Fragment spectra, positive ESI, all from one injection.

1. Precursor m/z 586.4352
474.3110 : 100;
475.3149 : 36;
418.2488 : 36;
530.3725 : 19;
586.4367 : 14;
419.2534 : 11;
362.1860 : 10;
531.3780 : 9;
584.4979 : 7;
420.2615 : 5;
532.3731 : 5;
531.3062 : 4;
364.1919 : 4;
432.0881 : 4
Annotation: Best ion formula, uncertain: C38H56N3O2+. This scan alone may not settle the call. Estimated probability 0.88. Elutes at 702 s.
Assigned peaks: 362.1860 C22H24N3O2+; 418.2488 C26H32N3O2+; 420.2615 C26H34N3O2+; 474.3110 C30H40N3O2+; 530.3725 C34H48N3O2+; 586.4367 C38H56N3O2+ (precursor)

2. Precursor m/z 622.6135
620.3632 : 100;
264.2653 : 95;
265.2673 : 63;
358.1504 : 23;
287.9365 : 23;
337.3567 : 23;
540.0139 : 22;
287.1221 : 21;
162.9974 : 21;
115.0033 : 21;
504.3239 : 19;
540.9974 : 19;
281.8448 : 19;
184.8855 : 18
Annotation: Best ion formula, uncertain: C40H80NO3+. Much of the strong signal is not assigned to this ion. Elutes at 736 s.

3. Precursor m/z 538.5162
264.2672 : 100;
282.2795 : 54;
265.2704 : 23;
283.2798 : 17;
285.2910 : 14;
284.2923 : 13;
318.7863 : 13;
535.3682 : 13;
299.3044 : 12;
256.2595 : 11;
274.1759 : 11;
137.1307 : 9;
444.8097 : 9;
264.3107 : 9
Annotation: A weak lead: Cer 34:1;O2, C34H67NO3, [M+H]+. Estimated probability 0.56. Elutes at 725 s.
Assigned peaks: 264.2672 C18H34N+; 282.2795 C18H36NO+

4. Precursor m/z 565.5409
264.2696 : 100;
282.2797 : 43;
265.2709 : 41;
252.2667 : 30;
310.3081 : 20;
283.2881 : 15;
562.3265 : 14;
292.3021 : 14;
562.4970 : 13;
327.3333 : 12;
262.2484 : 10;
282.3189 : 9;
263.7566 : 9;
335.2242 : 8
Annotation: A weak lead: Cer 36:2;O2, C36H69NO3, [M+H]+. What was isolated is the M+1 isotope of that ion. Estimated probability 0.64. Elutes at 763 s.

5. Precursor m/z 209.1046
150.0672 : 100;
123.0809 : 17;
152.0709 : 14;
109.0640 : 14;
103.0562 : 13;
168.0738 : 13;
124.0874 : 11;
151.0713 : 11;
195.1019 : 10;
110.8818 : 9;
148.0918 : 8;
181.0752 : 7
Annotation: Best ion formula, uncertain: C9H13N4O2+. Estimated probability 0.80. Elutes at 739 s.
Assigned peaks: 109.0640 C7H9O+; 124.0874 C6H10N3+; 150.0672 C7H8N3O+

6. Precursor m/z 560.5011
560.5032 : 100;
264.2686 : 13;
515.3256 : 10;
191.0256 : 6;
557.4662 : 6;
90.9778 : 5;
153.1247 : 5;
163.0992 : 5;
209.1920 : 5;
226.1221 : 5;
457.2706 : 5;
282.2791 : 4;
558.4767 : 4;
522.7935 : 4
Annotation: Composition C34H67NNaO3+; not identified further. Another ion of the same compound would help confirm this. Elutes at 751 s.

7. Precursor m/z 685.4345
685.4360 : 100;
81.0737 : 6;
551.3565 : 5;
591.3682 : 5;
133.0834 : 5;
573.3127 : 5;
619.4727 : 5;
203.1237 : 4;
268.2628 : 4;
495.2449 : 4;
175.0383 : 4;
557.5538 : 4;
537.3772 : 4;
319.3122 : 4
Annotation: Composition C42H63NaO4P+; not identified further. Another ion of the same compound would help confirm this. Elutes at 767 s.

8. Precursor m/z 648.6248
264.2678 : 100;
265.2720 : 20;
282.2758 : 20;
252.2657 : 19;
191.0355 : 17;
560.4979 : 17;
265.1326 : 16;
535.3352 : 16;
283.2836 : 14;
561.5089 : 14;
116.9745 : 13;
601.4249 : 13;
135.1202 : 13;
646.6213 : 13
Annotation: Composition C42H82NO3+; not identified further. This scan alone may not settle the call. Much of the strong signal is not assigned to this ion. Elutes at 756 s.

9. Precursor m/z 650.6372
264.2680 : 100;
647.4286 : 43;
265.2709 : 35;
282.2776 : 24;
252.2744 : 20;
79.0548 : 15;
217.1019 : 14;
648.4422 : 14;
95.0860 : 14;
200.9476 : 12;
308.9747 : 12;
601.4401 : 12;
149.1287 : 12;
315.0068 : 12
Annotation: Low-mass fragments fit 95.0860 C7H11+, 79.0548 C6H7+. Elutes at 737 s.

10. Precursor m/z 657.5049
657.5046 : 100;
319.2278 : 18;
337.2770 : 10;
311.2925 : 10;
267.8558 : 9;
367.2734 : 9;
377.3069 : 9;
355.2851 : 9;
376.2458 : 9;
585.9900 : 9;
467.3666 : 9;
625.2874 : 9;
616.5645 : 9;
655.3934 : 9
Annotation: Best ion formula, uncertain: C39H70NaO6+. This scan alone may not settle the call. Elutes at 710 s.

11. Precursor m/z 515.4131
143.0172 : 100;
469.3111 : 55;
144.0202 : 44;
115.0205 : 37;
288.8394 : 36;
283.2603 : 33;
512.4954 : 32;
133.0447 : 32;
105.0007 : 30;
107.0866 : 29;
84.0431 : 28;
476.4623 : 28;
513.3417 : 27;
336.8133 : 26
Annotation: Best ion formula, uncertain: C30H59O4S+. Elutes at 765 s.

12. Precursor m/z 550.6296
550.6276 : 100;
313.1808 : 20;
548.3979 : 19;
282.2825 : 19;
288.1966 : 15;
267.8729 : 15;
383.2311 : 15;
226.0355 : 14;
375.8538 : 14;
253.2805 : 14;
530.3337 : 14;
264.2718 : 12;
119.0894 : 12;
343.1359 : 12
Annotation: Best ion formula, uncertain: C38H80N+. Much of the strong signal is not assigned to this ion. Elutes at 761 s.

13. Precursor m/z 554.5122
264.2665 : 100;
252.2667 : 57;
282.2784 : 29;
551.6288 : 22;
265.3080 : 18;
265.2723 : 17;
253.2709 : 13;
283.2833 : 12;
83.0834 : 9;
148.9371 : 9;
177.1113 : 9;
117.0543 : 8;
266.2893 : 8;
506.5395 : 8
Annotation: Likely the lipid Cer 34:1;O3 (C34H67NO4, [M+H]+). Estimated probability 0.74. Elutes at 707 s.
Assigned peaks: 117.0543 C5H9O3+; 252.2667 C17H34N+; 264.2665 C18H34N+; 282.2784 C18H36NO+

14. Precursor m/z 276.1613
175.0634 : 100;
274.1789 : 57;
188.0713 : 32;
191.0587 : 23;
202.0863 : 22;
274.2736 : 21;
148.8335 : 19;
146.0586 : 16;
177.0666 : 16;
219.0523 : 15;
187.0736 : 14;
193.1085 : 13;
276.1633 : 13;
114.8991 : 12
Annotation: Best ion formula, uncertain: C16H22NO3+. Elutes at 760 s.

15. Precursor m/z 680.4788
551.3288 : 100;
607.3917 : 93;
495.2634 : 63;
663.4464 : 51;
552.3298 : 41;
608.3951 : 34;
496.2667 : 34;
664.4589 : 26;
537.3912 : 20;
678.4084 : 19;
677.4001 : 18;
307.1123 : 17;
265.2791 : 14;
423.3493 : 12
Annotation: Likely Tris(2,4-di-tert-butylphenyl)phosphate, CC(C)(C)c1ccc(OP(=O)(Oc2ccc(C(C)(C)C)cc2C(C)(C)C)Oc2ccc(C(C)(C)C)cc2C(C)(C)C)c(C(C)(C)C)c1 (C42H63O4P, [M+NH4]+). Estimated probability 0.77. Elutes at 767 s.
Assigned peaks: 307.1123 C23H15O+; 495.2634 C30H40O4P+; 551.3288 C34H48O4P+; 607.3917 C38H56O4P+
Chance of each structure for C42H63O4P [M+NH4]+: Tris(2,4-di-tert-butylphenyl)phosphate, CC(C)(C)c1ccc(OP(=O)(Oc2ccc(C(C)(C)C)cc2C(C)(C)C)Oc2ccc(C(C)(C)C)cc2C(C)(C)C)c(C(C)(C)C)c1 (0.77); something else (0.23)

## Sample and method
Species named by the depositors: Homo sapiens
Acquired on: maXis
Preparation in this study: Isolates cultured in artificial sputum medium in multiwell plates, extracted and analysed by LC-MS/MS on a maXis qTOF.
Medium: artificial sputum medium
Material: culture
Title: CF Strains ASM Media
Keywords: Cystic Fibrosis, isolates, pathogen
Accession: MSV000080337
